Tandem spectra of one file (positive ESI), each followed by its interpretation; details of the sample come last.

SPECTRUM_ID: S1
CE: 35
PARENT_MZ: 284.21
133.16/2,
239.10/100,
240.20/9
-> Ion formula probably C12H30NO6+. The call may need more than this one scan. It comes off at 31.4 min.

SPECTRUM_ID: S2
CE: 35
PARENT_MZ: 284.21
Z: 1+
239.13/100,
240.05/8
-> Ion formula probably C12H30NO6+. The call may need more than this one scan. It comes off at 31.2 min.

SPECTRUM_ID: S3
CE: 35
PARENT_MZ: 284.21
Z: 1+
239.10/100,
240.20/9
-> Ion formula probably C12H30NO6+. The call may need more than this one scan. It comes off at 35.8 min.

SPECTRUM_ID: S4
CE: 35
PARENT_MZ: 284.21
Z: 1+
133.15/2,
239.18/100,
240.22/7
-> Ion formula probably C12H30NO6+. The call may need more than this one scan. It comes off at 38.2 min.

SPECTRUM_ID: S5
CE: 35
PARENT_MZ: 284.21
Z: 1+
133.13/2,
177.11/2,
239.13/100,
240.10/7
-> Ion formula probably C12H30NO6+. The call may need more than this one scan. It comes off at 31.5 min.

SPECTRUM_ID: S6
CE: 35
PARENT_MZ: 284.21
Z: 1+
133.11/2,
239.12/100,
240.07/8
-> Ion formula probably C12H30NO6+. The call may need more than this one scan. It comes off at 31.6 min.

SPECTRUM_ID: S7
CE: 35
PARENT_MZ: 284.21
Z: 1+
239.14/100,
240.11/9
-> Ion formula probably C12H30NO6+. The call may need more than this one scan. It comes off at 37.3 min.

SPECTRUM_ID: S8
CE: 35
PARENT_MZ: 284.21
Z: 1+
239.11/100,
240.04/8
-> Ion formula probably C12H30NO6+. The call may need more than this one scan. It comes off at 31.2 min.

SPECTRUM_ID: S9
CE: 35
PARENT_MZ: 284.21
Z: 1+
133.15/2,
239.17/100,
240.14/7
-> Ion formula probably C12H30NO6+. The call may need more than this one scan. It comes off at 31.3 min.

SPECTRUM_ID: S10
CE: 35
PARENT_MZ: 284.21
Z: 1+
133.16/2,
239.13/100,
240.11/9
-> Ion formula probably C12H30NO6+. The call may need more than this one scan. It comes off at 31.8 min.

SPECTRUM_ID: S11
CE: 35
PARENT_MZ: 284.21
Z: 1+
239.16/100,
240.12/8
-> Ion formula probably C12H30NO6+. The call may need more than this one scan. It comes off at 37.5 min.

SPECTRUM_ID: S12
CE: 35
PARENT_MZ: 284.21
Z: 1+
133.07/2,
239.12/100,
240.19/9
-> Ion formula probably C12H30NO6+. The call may need more than this one scan. It comes off at 31.3 min.

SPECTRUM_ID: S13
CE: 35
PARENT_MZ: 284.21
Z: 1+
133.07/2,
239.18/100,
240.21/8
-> Ion formula probably C12H30NO6+. The call may need more than this one scan. It comes off at 31.6 min.

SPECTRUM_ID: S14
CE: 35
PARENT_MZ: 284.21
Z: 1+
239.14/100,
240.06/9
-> Ion formula probably C12H30NO6+. The call may need more than this one scan. It comes off at 31.4 min.

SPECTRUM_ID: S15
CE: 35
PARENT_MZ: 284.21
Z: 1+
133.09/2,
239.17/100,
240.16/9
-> Ion formula probably C12H30NO6+. The call may need more than this one scan. It comes off at 31.5 min.

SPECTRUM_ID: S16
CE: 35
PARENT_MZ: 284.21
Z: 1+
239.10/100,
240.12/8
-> Ion formula probably C12H30NO6+. The call may need more than this one scan. It comes off at 31.7 min.

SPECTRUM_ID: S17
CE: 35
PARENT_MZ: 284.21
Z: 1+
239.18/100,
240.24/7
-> Ion formula probably C12H30NO6+. The call may need more than this one scan. It comes off at 33.5 min.

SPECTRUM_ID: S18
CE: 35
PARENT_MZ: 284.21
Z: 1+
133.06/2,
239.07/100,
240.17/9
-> Ion formula probably C12H30NO6+. The call may need more than this one scan. It comes off at 31.8 min.

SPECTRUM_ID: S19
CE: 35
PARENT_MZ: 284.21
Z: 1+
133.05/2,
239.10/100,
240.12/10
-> Ion formula probably C12H30NO6+. The call may need more than this one scan. It comes off at 37.8 min.

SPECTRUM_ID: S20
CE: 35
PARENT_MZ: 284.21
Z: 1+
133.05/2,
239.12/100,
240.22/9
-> Ion formula probably C12H30NO6+. The call may need more than this one scan. It comes off at 31.5 min.

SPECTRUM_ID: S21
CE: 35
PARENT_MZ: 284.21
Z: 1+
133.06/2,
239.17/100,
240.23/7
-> Ion formula probably C12H30NO6+. The call may need more than this one scan. It comes off at 31.4 min.

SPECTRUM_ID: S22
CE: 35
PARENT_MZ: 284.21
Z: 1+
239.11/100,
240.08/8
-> Ion formula probably C12H30NO6+. The call may need more than this one scan. It comes off at 38.0 min.

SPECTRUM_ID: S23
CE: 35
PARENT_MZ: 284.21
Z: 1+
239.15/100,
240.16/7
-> Ion formula probably C12H30NO6+. The call may need more than this one scan. It comes off at 31.9 min.

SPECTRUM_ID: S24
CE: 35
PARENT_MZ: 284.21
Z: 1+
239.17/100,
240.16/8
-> Ion formula probably C12H30NO6+. The call may need more than this one scan. It comes off at 37.9 min.

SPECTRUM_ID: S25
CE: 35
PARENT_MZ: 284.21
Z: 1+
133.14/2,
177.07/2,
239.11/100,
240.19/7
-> Ion formula probably C12H30NO6+. The call may need more than this one scan. It comes off at 31.3 min.

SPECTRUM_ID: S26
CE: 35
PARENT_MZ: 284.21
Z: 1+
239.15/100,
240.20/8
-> Ion formula probably C12H30NO6+. The call may need more than this one scan. It comes off at 31.7 min.

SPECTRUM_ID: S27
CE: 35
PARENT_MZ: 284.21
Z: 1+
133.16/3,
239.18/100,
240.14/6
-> Ion formula probably C12H30NO6+. The call may need more than this one scan. It comes off at 31.3 min.

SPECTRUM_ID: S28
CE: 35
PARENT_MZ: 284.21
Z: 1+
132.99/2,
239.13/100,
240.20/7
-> Ion formula probably C12H30NO6+. The call may need more than this one scan. It comes off at 37.4 min.

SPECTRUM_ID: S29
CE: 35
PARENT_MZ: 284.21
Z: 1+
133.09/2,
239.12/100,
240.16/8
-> Ion formula probably C12H30NO6+. The call may need more than this one scan. It comes off at 31.4 min.

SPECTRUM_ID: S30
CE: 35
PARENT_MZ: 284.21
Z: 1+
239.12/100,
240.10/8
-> Ion formula probably C12H30NO6+. The call may need more than this one scan. It comes off at 36.6 min.

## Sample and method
Mass spectrometer: LTQ-FT (Thermo Fisher Scientific)
This injection: a blank or control run
Dataset: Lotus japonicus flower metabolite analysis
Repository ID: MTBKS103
